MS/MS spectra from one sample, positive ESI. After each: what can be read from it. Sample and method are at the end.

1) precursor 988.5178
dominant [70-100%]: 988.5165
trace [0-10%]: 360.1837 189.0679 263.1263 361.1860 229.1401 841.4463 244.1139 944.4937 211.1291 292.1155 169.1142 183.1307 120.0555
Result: Fragments with one fitting formula: 120.0555 C6H6N3+. Retention 3.6 min.

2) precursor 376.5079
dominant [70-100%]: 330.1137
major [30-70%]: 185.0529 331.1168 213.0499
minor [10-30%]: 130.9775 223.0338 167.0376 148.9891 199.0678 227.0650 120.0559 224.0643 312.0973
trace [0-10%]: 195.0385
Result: Likely inorganic or metal-containing ion. A better scan would help confirm this. Confidence 0.78. Retention 4.1 min.

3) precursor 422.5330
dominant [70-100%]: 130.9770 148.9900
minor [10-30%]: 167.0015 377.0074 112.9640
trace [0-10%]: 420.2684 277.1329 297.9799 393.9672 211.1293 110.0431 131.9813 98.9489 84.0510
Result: Likely inorganic or metal-containing ion. Confidence 0.80. Retention 4.1 min.

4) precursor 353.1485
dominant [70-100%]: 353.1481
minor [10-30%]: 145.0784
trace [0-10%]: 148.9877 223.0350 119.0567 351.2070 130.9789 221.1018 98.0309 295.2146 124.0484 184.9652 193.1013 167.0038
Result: Best ion formula, uncertain: C18H22N2NaO4+. A better scan would help confirm this. Retention 4.3 min.

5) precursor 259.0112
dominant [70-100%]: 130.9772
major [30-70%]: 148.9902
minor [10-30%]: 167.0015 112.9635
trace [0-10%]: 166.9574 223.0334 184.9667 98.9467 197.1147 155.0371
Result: Likely inorganic or metal-containing ion. A better scan would help confirm this. Confidence 0.78. Retention 4.5 min.

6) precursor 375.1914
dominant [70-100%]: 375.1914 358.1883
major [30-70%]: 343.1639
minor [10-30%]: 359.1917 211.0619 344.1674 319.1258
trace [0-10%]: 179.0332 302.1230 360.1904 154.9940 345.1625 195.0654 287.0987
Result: Best ion formula, uncertain: C20H27N2O5+. Another ion of the same compound would help confirm this. Retention 4.6 min.

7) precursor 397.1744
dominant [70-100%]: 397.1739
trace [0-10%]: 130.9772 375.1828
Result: Best ion formula, uncertain: C20H26N2NaO5+. A better scan would help confirm this. Retention 4.6 min.

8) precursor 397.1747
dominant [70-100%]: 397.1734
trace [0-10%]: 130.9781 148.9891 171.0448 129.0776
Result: Best ion formula, uncertain: C20H26N2NaO5+. A better scan would help confirm this. Retention 4.6 min.

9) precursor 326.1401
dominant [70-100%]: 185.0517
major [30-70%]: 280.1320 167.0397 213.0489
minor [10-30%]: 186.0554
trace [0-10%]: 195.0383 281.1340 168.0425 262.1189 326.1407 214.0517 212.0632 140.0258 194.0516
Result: Best ion formula, uncertain: C19H20NO4+. Some main peaks are unassigned, so the spectrum may be mixed. Retention 4.7 min.

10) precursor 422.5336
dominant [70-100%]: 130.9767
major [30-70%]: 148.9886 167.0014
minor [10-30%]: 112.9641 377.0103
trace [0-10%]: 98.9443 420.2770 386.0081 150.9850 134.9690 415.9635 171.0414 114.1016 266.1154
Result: Likely inorganic or metal-containing ion. Confidence 0.80. Retention 4.9 min.

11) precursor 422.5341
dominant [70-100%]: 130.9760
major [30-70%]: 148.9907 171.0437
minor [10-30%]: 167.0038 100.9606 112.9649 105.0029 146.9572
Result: Likely inorganic or metal-containing ion. Confidence 0.80. Retention 5.5 min.

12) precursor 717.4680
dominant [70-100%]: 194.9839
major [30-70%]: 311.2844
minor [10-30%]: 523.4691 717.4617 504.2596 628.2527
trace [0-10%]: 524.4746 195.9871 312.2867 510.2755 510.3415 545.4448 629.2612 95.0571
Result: Best ion formula, uncertain: C36H71NaO10P+. Confidence 0.52. Retention 5.6 min.
Assigned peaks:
- 717.4617 C36H71NaO10P+ (precursor)
- 523.4691 C31H64NaO4+

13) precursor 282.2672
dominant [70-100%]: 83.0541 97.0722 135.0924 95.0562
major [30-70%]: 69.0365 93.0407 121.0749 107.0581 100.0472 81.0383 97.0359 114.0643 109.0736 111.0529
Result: Unknown. Retention 6.0 min.

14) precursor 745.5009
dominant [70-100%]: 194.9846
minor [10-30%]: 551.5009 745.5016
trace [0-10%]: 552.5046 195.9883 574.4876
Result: Best ion formula, uncertain: C38H75NaO10P+. Retention 6.2 min.
Assigned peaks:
- 745.5016 C38H75NaO10P+ (precursor)
- 551.5009 C33H68NaO4+

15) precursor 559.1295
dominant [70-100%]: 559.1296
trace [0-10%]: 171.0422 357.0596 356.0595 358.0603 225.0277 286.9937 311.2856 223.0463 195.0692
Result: Best ion formula, uncertain: C26H25ClN6NaO3S+. A better scan would help confirm this. Confidence 0.69. Retention 6.2 min.
Assigned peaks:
- 559.1296 C26H25ClN6NaO3S+ (precursor)
- 358.0603 C20H14ClNNaO2+
- 223.0463 C6H9ClN6Na+
Ranked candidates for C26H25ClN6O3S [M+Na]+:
- 0.08 N#CCCN(C1CCCC1)S(=O)(=O)c1ccc(Nc2ncc3c(n2)-c2ccc(Cl)cc2NC(=O)C3)cc1
- 0.03 [C-]#[N+]CCN(C1CCCC1)S(=O)(=O)c1ccc(Nc2ncc3c(n2)-c2ccc(Cl)cc2NC(=O)C3)cc1
- 0.89 something else

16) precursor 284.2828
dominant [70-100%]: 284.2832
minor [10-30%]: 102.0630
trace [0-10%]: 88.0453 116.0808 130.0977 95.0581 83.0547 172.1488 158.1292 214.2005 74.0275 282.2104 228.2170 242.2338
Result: No annotation. Retention 6.4 min.

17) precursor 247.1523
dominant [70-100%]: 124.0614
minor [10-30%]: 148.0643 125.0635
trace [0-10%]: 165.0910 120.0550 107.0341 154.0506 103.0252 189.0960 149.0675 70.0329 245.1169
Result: Fragments with one fitting formula: 107.0341 C3H7O4+. Retention 6.5 min.

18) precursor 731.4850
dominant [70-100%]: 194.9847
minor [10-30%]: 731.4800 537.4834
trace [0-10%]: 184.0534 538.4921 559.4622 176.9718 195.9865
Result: Best ion formula, uncertain: C37H73NaO10P+. Another ion of the same compound would help confirm this. Confidence 0.52. Retention 6.6 min.

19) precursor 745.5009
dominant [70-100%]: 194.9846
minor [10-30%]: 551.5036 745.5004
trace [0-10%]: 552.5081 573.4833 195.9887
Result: Best ion formula, uncertain: C38H75NaO10P+. Retention 6.7 min.
Assigned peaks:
- 745.5004 C38H75NaO10P+ (precursor)
- 573.4833 C35H66NaO4+
- 551.5036 C35H67O4+

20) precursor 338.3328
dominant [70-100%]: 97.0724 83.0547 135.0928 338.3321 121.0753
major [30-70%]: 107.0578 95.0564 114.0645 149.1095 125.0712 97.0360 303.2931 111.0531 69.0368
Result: Fragments with one fitting formula: 125.0712 C6H9N2O+. Retention 6.8 min.

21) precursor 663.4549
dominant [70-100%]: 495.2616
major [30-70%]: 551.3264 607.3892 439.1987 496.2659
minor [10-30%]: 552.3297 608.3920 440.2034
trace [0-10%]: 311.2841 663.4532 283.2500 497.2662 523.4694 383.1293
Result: The ion is C42H64O4P+. A better scan would help confirm this. Retention 7.2 min.

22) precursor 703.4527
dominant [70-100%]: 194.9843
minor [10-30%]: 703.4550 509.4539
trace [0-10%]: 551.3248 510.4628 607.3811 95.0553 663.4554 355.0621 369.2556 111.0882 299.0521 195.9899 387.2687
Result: Best ion formula, uncertain: C35H69NaO10P+. Retention 7.2 min.
Assigned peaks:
- 703.4550 C35H69NaO10P+ (precursor)
- 509.4539 C30H62NaO4+

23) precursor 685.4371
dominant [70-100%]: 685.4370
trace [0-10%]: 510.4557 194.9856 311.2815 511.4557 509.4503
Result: Best ion formula, uncertain: C37H67O7P2+. A better scan would help confirm this. Retention 7.2 min.

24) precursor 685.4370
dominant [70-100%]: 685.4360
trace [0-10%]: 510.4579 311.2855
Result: Best ion formula, uncertain: C37H67O7P2+. A better scan would help confirm this. Retention 7.4 min.

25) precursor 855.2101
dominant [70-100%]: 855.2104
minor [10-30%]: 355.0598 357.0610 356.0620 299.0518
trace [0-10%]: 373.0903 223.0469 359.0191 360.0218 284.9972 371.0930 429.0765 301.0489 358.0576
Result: Best ion formula, uncertain: C42H40NaO18+. A better scan would help confirm this. Confidence 0.73. Retention 7.6 min.
Assigned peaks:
- 855.2104 C42H40NaO18+ (precursor)
- 373.0903 C17H18NaO8+
- 357.0610 C18H13O8+
- 299.0518 C14H12NaO6+

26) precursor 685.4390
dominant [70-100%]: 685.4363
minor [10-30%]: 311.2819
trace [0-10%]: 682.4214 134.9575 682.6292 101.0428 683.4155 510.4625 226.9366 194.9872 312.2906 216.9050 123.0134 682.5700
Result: Best ion formula, uncertain: C42H63NaO4P+. Another ion of the same compound would help confirm this. Retention 7.9 min.

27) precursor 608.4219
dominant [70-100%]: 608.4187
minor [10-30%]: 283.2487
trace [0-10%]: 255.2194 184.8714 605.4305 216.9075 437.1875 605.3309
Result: Best ion formula, uncertain: C31H64NO6P2+. A better scan would help confirm this. Retention 7.9 min.

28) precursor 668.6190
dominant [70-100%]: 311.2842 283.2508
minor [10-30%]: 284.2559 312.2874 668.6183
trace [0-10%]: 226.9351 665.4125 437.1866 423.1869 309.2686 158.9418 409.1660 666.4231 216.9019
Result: Best ion formula, uncertain: C41H82NO5+. This spectrum alone may not be enough to confirm it. Retention 8.2 min.

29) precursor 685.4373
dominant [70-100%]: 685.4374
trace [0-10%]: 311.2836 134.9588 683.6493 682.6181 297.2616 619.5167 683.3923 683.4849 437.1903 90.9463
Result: The ion is C42H63NaO4P+. Another ion of the same compound would help confirm this. Retention 8.3 min.

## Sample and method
Species: Staphylococcus sp.
Mass spectrometer: impact HD
Medium: TSB
Material: culture extract of skin isolate
Setting: human skin isolate
Extract: SPE HLB, 100% MeOH elution
Title: Human Skin Microbiome Isolates
Repository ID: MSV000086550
